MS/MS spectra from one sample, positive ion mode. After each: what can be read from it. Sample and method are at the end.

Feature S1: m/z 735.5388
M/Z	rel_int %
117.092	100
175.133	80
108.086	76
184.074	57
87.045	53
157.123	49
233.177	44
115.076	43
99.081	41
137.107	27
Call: Best ion formula, uncertain: C42H76N2O6P+. This scan alone may not settle the call. Elutes at 568 s.
Assigned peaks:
m/z 184.074 C5H15NO4P+
m/z 175.133 C9H19O3+
m/z 157.123 C9H17O2+
m/z 137.107 C8H13N2+
m/z 117.092 C6H13O2+
m/z 115.076 C6H11O2+
m/z 99.081 C6H11O+
m/z 87.045 C4H7O2+

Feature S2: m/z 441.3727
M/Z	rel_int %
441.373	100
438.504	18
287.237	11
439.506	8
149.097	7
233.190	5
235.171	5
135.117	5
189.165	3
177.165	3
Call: The ion is C30H49O2+. Elutes at 538 s.
Assigned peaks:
m/z 441.373 precursor
m/z 287.237 C20H31O+
m/z 235.171 C15H23O2+
m/z 233.190 C16H25O+
m/z 189.165 C14H21+
m/z 177.165 C13H21+
m/z 149.097 C10H13O+
m/z 135.117 C10H15+

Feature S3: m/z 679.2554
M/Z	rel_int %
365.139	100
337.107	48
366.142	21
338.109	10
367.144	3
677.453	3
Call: Formula candidates: C40H39O10+ (score 0.20, explains 87%). Elutes at 518 s.

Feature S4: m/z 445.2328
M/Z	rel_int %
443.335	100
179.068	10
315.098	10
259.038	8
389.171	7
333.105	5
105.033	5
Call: Best ion formula, uncertain: C20H39NaO7P+. Much of the strong signal is not assigned to this ion. Elutes at 600 s.

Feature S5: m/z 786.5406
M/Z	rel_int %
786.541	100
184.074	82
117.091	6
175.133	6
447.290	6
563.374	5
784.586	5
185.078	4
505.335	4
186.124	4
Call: Best ion formula, uncertain: C44H78NNaO7P+. This ion alone may not settle the call. Elutes at 575 s.
Assigned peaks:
m/z 786.541 precursor
m/z 186.124 C11H17NNa+
m/z 175.133 C9H19O3+
m/z 117.091 C6H13O2+

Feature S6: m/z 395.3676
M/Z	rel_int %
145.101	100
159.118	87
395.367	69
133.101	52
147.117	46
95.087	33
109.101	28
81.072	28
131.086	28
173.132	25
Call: Likely formula C29H50O2 ([M+H-2H2O]+, ion C29H47+). Likely class: Steroids and steroid derivatives. Elutes at 558 s.
Assigned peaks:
m/z 395.367 precursor
m/z 173.132 C13H17+
m/z 159.118 C12H15+
m/z 147.117 C11H15+
m/z 145.101 C11H13+
m/z 133.101 C10H13+
m/z 131.086 C10H11+
m/z 109.101 C8H13+
m/z 95.087 C7H11+
m/z 81.072 C6H9+

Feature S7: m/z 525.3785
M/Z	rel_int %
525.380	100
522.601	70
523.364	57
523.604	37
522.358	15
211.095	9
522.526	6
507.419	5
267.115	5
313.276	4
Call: Best ion formula, uncertain: C28H54NaO7+. This scan alone may not settle the call. Elutes at 516 s.

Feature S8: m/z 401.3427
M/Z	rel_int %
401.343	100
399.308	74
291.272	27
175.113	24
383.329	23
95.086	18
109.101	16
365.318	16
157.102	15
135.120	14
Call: Likely formula C27H44O2 ([M+H]+, ion C27H45O2+). This scan alone may not settle the call. Elutes at 537 s.
Assigned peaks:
m/z 401.343 precursor
m/z 383.329 C27H43O+
m/z 365.318 C27H41+
m/z 291.272 C20H35O+
m/z 175.113 C12H15O+
m/z 157.102 C12H13+
m/z 109.101 C8H13+
m/z 95.086 C7H11+
Possible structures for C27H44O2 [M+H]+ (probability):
0.37 7-Oxocholesterol, CC(C)CCCC(C)C1CCC2C3C(=O)C=C4CC(O)CCC4(C)C3CCC12C
0.07 5.alpha.Cholest-7-ene-3.beta.ol-6-one, CC(C)CCCC(C)C1CCC2C3=CC(=O)C4CC(O)CCC4(C)C3CCC21C
0.06 C=C1CCC(O)CC1=CC=C1CC(O)CC2(C)C1CCC2C(C)CCCC(C)C
0.05 CC(C)CCCC(C)C1CCC2C3=C(C(=O)CC21C)C1(C)CCC(O)CC1CC3
0.05 Colestolone, CC(C)CCCC(C)C1CC(=O)C2=C3CCC4CC(O)CCC4(C)C3CCC21C
0.40 not listed

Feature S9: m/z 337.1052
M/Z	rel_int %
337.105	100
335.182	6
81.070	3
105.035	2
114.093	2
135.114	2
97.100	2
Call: Best ion formula, uncertain: C18H18NaO5+. This scan alone may not settle the call. Elutes at 578 s.

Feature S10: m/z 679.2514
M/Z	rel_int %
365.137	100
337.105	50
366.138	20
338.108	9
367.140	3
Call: Formula candidates: C40H39O10+ (score 0.14, explains 100%). Elutes at 618 s.

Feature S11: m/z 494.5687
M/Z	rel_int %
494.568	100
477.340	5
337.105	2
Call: The ion is C34H72N+. This scan alone may not settle the call. Elutes at 526 s.

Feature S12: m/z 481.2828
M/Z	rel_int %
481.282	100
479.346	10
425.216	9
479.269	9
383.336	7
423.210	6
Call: Best ion formula, uncertain: C32H37N2O2+. This scan alone may not settle the call. Elutes at 496 s.

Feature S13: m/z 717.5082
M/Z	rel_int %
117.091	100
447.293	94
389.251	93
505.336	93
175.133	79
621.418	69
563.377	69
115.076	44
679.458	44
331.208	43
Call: Formula candidates: C39H74O9P+ (score 0.42, explains 87%); C46H69O6+ (score 0.15, explains 87%). Elutes at 556 s.

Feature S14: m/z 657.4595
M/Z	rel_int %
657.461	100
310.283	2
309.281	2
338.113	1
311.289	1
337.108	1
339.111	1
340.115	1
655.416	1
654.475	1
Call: The ion is C34H66NaO10+. This ion alone may not settle the call. Elutes at 510 s.

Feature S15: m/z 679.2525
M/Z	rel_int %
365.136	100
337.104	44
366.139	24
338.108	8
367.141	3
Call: Formula candidates: C40H39O10+ (score 0.14, explains 100%). Elutes at 583 s.

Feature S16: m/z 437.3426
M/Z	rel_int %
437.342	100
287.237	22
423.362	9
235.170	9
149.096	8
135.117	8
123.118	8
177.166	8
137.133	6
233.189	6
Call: Likely formula C30H44O2 ([M+H]+, ion C30H45O2+). This scan alone may not settle the call. Elutes at 537 s.
Assigned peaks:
m/z 437.342 precursor
m/z 287.237 C20H31O+
m/z 235.170 C15H23O2+
m/z 233.189 C16H25O+
m/z 177.166 C13H21+
m/z 149.096 C10H13O+
m/z 137.133 C10H17+
m/z 135.117 C10H15+
m/z 123.118 C9H15+
Possible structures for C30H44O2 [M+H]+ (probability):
0.09 CC1CCC2(C)CCC3(C)C(=CC(=O)C4C5(C)C=CC(=O)C(C)(C)C5CCC43C)C2C1C (in silico)
0.09 CC1(C)CCC2(C)CCC3(C)C(=CC(=O)C4C5(C)C=CC(=O)C(C)(C)C5CCC43C)C2C1 (in silico)
0.82 not listed

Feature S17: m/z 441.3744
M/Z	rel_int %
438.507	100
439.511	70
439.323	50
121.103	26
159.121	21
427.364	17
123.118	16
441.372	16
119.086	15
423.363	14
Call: The ion is C30H49O2+. This scan alone may not settle the call. Much of the strong signal is not assigned to this ion. Elutes at 501 s.

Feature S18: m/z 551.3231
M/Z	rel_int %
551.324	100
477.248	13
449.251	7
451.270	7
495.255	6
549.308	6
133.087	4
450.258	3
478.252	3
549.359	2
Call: Best ion formula, uncertain: C33H44FN2O4+. This scan alone may not settle the call. Elutes at 507 s.
Assigned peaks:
m/z 551.324 precursor
m/z 477.248 C30H34FO4+
m/z 450.258 C32H33FN+
m/z 449.251 C29H34FO3+
Possible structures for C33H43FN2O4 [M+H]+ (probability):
0.27 Cc1nc2c(cc(C3CCC(C)(C)CC3)n2C)c(-c2cc(F)c3c(c2C)CCCO3)c1C(OC(C)(C)C)C(=O)O
0.73 not listed

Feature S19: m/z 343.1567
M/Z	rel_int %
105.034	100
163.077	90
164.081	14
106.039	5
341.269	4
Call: [M+H]+ of C20H22O5; best candidate, uncertain: Di(propylene glycol) dibenzoate, CC(COCC(C)OC(=O)c1ccccc1)OC(=O)c1ccccc1. Elutes at 536 s.
Assigned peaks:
m/z 163.077 C10H11O2+
m/z 105.034 C7H5O+
Possible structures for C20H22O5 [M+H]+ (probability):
0.61 Di(propylene glycol) dibenzoate, CC(COCC(C)OC(=O)c1ccccc1)OC(=O)c1ccccc1
0.11 2-(2-benzoyloxypropoxy)propyl benzoate, CC(COC(=O)c1ccccc1)OCC(C)OC(=O)c1ccccc1
0.10 3-(3-benzoyloxypropoxy)propyl benzoate, O=C(OCCCOCCCOC(=O)c1ccccc1)c1ccccc1
0.09 2-(1-benzoyloxypropan-2-yloxy)propyl benzoate, CC(COC(=O)c1ccccc1)OC(C)COC(=O)c1ccccc1
0.09 not listed

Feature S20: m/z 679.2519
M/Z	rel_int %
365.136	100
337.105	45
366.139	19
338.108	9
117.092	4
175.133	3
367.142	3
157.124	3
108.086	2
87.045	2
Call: Formula candidates: C40H39O10+ (score 0.11, explains 96%). Elutes at 542 s.

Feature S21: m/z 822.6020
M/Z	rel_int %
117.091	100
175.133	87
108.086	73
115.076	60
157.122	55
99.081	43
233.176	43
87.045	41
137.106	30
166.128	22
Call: By mass alone: 87.045 C4H7O2+. Elutes at 605 s.

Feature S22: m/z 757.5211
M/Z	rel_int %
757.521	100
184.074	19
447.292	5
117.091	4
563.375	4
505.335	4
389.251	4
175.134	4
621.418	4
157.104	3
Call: Best ion formula, uncertain: C42H75N2NaO6P+. This ion alone may not settle the call. Elutes at 566 s.
Assigned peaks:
m/z 757.521 precursor
m/z 175.134 C9H19O3+
m/z 117.091 C6H13O2+

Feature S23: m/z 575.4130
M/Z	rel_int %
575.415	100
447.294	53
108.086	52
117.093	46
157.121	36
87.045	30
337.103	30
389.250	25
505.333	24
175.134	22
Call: By mass alone: 87.045 C4H7O2+. Elutes at 619 s.

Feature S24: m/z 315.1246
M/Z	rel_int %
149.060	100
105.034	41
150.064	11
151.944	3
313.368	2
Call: Likely Diethylene glycol dibenzoate, O=C(OCCOCCOC(=O)c1ccccc1)c1ccccc1 or a close isomer (C18H18O5, [M+H]+). Elutes at 596 s.
Assigned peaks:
m/z 149.060 C9H9O2+
m/z 105.034 C7H5O+
Possible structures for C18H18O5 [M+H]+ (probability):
0.45 Diethylene glycol dibenzoate, O=C(OCCOCCOC(=O)c1ccccc1)c1ccccc1
0.55 not listed

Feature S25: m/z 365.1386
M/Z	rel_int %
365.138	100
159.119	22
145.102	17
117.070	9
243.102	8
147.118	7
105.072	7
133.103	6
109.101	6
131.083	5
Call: Best ion formula, uncertain: C22H21O5+. Elutes at 526 s.
Assigned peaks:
m/z 365.138 precursor
m/z 243.102 C15H15O3+
m/z 159.119 C12H15+
m/z 147.118 C11H15+
m/z 145.102 C11H13+
m/z 133.103 C10H13+
m/z 117.070 C9H9+
m/z 109.101 C8H13+

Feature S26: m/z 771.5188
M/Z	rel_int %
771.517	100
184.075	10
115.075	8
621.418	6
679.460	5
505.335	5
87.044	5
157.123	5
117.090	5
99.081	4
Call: By mass alone: 87.044 C4H7O2+. Elutes at 585 s.

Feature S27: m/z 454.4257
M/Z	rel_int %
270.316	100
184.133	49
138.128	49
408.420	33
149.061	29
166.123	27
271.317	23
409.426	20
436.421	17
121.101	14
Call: [M+H]+ of C28H55NO3; a weak lead is 10-(octadecylamino)-10-oxodecanoic acid, CCCCCCCCCCCCCCCCCCNC(=O)CCCCCCCCC(=O)O or something close to it. Likely class: Fatty Acyls. Elutes at 555 s.
Assigned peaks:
m/z 436.421 C28H54NO2+
m/z 408.420 C27H54NO+
m/z 270.316 C18H40N+
m/z 184.133 C10H18NO2+
m/z 166.123 C10H16NO+
m/z 138.128 C9H16N+
m/z 121.101 C9H13+
Possible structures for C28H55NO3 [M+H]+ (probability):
0.67 10-(octadecylamino)-10-oxodecanoic acid, CCCCCCCCCCCCCCCCCCNC(=O)CCCCCCCCC(=O)O
0.33 not listed

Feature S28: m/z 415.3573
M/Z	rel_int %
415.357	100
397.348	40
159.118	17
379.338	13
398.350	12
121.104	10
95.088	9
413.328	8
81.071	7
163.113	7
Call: Likely formula C28H46O2 ([M+H]+, ion C28H47O2+). Elutes at 550 s.
Assigned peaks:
m/z 415.357 precursor
m/z 397.348 C28H45O+
m/z 379.338 C28H43+
m/z 163.113 C11H15O+
m/z 159.118 C12H15+
m/z 81.071 C6H9+
Possible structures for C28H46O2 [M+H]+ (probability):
0.05 CC(C)=C(C)CCC(C)C1C(O)CC2C3CC=C4CC(O)CCC4(C)C3CCC21C
0.04 CC(C)CCCC(C)C1CC(=O)C2(C)C3=CCC4CC(O)CCC4(C)C3CCC12C
0.04 CC(C)C(C)C(O)CC(C)C1CCC2C3=CC=C4CC(O)CCC4(C)C3CCC21C
0.03 CC(C)C1(CCCC2CCC3C4CC=C5CC(O)CCC5(C)C4CCC23C)OC1C
0.84 not listed

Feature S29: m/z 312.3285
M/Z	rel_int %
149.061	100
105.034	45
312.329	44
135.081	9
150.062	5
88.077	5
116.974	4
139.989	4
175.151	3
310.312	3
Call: The ion is C20H42NO+. This scan alone may not settle the call. Much of the strong signal is not assigned to this ion. Elutes at 535 s.

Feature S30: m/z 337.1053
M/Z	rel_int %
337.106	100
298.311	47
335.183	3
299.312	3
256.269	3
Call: Best ion formula, uncertain: C18H18NaO5+. This scan alone may not settle the call. Elutes at 544 s.

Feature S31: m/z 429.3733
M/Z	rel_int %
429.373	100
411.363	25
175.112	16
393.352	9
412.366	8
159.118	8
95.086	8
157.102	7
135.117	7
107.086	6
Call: [M+H]+ of C29H48O2; a weak lead is CCC(CCC(C)C1CCC2C3C(=O)C=C4CC(O)CCC4(C)C3CCC12C)C(C)C or something close to it. Likely class: Steroids and steroid derivatives. Elutes at 565 s.
Assigned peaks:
m/z 429.373 precursor
m/z 411.363 C29H47O+
m/z 393.352 C29H45+
m/z 175.112 C12H15O+
m/z 159.118 C12H15+
m/z 157.102 C12H13+
m/z 135.117 C10H15+
m/z 107.086 C8H11+
m/z 95.086 C7H11+
Possible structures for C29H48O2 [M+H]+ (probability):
0.35 CCC(CCC(C)C1CCC2C3C(=O)C=C4CC(O)CCC4(C)C3CCC12C)C(C)C
0.07 CCC(CCC(C)C1CCC2C3C(C=O)=C4CC(O)CCC4(C)C3CCC12C)C(C)C
0.05 Stigmastane-3,6-dione, CCC(CCC(C)C1CCC2C3CC(=O)C4CC(=O)CCC4(C)C3CCC12C)C(C)C
0.53 not listed

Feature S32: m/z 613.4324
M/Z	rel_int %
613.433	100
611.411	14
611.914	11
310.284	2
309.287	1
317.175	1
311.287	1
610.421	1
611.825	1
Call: The ion is C32H62NaO9+. This ion alone may not settle the call. Elutes at 512 s.

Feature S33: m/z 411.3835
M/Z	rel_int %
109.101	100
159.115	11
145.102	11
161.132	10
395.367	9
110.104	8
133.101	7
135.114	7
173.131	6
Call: Likely formula C26H50O3 ([M+H]+, ion C26H51O3+). This scan alone may not settle the call. Elutes at 558 s.
Assigned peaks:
m/z 173.131 C13H17+
m/z 161.132 C12H17+
m/z 145.102 C11H13+
m/z 133.101 C10H13+
m/z 109.101 C8H13+

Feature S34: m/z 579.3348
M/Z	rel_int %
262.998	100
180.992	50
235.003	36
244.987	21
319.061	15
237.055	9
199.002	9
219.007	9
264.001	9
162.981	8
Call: Best ion formula, uncertain: C28H52O10P+. This scan alone may not settle the call. Elutes at 496 s.

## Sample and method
Species: Homo sapiens
Mass spectrometer: maXis
Study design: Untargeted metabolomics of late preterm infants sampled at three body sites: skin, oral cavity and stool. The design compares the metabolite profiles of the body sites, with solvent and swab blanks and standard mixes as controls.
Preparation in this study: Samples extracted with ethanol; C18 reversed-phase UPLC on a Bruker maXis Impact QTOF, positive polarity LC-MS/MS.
Sample metadata: method: C18 RP-UPLC maXis Impact positive mode; material: oral cavity swab; clinical group: healthy late preterm infant
